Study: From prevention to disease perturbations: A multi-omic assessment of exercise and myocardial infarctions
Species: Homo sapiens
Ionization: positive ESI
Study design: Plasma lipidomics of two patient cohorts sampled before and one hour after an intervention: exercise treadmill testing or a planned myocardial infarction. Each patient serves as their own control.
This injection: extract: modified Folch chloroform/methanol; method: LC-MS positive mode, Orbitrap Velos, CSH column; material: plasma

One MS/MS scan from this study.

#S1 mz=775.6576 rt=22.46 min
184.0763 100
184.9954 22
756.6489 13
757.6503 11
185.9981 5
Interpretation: Likely the lipid SM 39:1;O2 (C44H89N2O6P, [M+H]+). The selected precursor is its M+2 isotope peak.
